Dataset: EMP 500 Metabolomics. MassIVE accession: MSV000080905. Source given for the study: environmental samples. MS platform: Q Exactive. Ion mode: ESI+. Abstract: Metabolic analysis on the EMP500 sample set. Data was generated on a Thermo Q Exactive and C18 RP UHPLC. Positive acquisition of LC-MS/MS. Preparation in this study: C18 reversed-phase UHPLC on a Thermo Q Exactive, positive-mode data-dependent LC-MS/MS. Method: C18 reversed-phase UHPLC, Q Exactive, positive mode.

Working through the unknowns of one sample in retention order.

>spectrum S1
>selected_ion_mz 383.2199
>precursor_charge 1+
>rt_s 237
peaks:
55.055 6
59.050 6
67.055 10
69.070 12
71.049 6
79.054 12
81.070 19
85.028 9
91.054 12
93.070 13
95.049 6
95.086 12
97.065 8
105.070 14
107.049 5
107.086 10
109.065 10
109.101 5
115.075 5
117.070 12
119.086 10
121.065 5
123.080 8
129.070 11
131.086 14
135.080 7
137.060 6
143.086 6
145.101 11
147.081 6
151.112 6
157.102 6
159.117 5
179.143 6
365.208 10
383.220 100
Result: Ion formula probably C22H32NaO4+. This ion alone may not settle the call. Confidence 0.84.
Annotated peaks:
55.055 C4H7+
59.050 C3H7O+
67.055 C5H7+
69.070 C5H9+
71.049 C4H7O+
79.054 C6H7+
81.070 C6H9+
85.028 C4H5O2+
91.054 C7H7+
93.070 C7H9+
95.049 C6H7O+
95.086 C7H11+
97.065 C6H9O+
105.070 C8H9+
107.049 C7H7O+
107.086 C8H11+
109.065 C7H9O+
109.101 C8H13+
115.075 C6H11O2+
117.070 C9H9+
119.086 C9H11+
121.065 C8H9O+
123.080 C8H11O+
129.070 C10H9+
131.086 C10H11+
135.080 C9H11O+
137.060 C8H9O2+
143.086 C11H11+
145.101 C11H13+
147.081 C10H11O+
151.112 C10H15O+
157.102 C12H13+
159.117 C12H15+
179.143 C12H19O+
365.208 C22H30NaO3+ (loss of H2O)
383.220 precursor

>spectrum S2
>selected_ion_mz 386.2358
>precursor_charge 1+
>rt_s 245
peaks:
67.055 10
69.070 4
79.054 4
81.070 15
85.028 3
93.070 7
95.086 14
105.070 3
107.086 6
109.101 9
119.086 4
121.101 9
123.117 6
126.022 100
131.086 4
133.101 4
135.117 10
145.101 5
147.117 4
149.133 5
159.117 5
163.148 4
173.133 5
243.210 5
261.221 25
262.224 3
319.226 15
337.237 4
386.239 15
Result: A weak lead: FA 18:3 amide of taurine, C20H35NO4S, [M+H]+. Confidence 0.79.
Annotated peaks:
67.055 C5H7+
69.070 C5H9+
81.070 C6H9+
93.070 C7H9+
95.086 C7H11+
107.086 C8H11+
109.101 C8H13+
119.086 C9H11+
121.101 C9H13+
123.117 C9H15+
126.022 C2H8NO3S+
133.101 C10H13+
135.117 C10H15+
145.101 C11H13+
147.117 C11H15+
149.133 C11H17+
159.117 C12H15+
173.133 C13H17+
243.210 C18H27+
261.221 C18H29O+
319.226 C20H31O3+ (loss of H5NOS)
386.239 precursor

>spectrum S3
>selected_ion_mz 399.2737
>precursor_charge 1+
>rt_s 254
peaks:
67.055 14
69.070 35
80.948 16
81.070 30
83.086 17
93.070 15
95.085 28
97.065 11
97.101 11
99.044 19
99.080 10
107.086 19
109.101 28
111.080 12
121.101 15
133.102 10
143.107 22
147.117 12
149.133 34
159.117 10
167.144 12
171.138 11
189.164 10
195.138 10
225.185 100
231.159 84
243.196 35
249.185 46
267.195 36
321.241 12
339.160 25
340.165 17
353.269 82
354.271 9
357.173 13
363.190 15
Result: Likely formula C22H38O6 ([M+H]+, ion C22H39O6+). Confidence 0.80.
Annotated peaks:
67.055 C5H7+
69.070 C5H9+
81.070 C6H9+
83.086 C6H11+
93.070 C7H9+
95.085 C7H11+
97.065 C6H9O+
97.101 C7H13+
99.044 C5H7O2+
99.080 C6H11O+
107.086 C8H11+
109.101 C8H13+
111.080 C7H11O+
121.101 C9H13+
133.102 C10H13+
143.107 C8H15O2+
147.117 C11H15+
149.133 C11H17+
159.117 C12H15+
167.144 C11H19O+
171.138 C10H19O2+
189.164 C14H21+
195.138 C12H19O2+
225.185 C14H25O2+
231.159 C12H23O4+
243.196 C14H27O3+
249.185 C16H25O2+
267.195 C16H27O3+
321.241 C20H33O3+ (loss of C2H6O3)
353.269 C21H37O4+ (loss of CH2O2)

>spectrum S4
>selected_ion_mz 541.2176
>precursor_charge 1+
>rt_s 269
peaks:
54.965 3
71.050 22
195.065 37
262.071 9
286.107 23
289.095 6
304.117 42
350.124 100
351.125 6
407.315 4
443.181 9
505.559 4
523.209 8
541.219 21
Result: Low-mass fragments fit 71.050 C4H7O+. Tentative formulas, best first: C28H33N2O9+, score 0.35. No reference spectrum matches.

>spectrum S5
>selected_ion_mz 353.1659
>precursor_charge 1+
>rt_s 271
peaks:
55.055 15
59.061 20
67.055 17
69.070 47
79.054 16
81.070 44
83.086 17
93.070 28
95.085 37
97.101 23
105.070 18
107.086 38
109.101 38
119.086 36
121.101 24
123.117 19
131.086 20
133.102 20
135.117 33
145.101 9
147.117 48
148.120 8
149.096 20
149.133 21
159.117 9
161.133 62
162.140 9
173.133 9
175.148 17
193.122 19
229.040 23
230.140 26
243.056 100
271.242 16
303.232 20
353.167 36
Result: Low-mass fragments fit 173.133 C13H17+, 161.133 C12H17+, 159.117 C12H15+, 149.133 C11H17+, 147.117 C11H15+, 145.101 C11H13+, 135.117 C10H15+, 133.102 C10H13+, 131.086 C10H11+, 123.117 C9H15+, 121.101 C9H13+, 119.086 C9H11+, 109.101 C8H13+, 107.086 C8H11+, 105.070 C8H9+, 97.101 C7H13+, 95.085 C7H11+, 93.070 C7H9+, 83.086 C6H11+, 81.070 C6H9+, 79.054 C6H7+, 69.070 C5H9+, 67.055 C5H7+, 59.061 C2H7N2+, 55.055 C4H7+. Tentative formulas, best first: C23H26ClO+, score 0.20. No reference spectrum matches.

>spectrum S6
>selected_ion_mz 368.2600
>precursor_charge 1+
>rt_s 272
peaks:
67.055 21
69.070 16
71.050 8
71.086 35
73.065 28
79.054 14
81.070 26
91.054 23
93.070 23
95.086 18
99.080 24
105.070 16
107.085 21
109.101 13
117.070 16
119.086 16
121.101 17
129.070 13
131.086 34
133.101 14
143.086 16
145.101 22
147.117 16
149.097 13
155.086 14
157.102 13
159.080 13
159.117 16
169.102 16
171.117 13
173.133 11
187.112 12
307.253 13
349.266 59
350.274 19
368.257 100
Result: Ion formula probably C24H34NO2+. This scan alone may not settle the call. Confidence 0.78.
Annotated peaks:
67.055 C5H7+
69.070 C5H9+
71.050 C4H7O+
71.086 C5H11+
73.065 C4H9O+
79.054 C6H7+
81.070 C6H9+
91.054 C7H7+
93.070 C7H9+
95.086 C7H11+
99.080 C6H11O+
105.070 C8H9+
107.085 C8H11+
109.101 C8H13+
117.070 C9H9+
119.086 C9H11+
121.101 C9H13+
129.070 C10H9+
131.086 C10H11+
133.101 C10H13+
143.086 C11H11+
145.101 C11H13+
147.117 C11H15+
149.097 C10H13O+
155.086 C12H11+
157.102 C12H13+
159.080 C11H11O+
159.117 C12H15+
169.102 C13H13+
171.117 C13H15+
173.133 C13H17+
187.112 C13H15O+
368.257 precursor

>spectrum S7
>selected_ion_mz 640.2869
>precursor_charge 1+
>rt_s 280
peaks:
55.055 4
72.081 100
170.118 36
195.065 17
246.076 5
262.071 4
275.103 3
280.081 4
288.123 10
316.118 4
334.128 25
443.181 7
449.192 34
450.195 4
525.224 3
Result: Ion formula probably C34H38N7O6+. Confidence 0.51.
Annotated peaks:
72.081 C4H10N+
170.118 C9H16NO2+
195.065 C10H11O4+
246.076 C13H12NO4+
280.081 C13H14NO6+
288.123 C16H18NO4+
443.181 C24H23N6O3+
449.192 C23H25N6O4+

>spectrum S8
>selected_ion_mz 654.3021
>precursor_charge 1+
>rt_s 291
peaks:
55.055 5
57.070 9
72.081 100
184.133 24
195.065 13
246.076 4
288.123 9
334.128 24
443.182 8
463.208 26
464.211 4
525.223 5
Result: Low-mass fragments fit 72.081 C4H10N+, 57.070 C4H9+. Tentative formulas, best first: C32H49NO11P+, score 0.46. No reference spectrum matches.
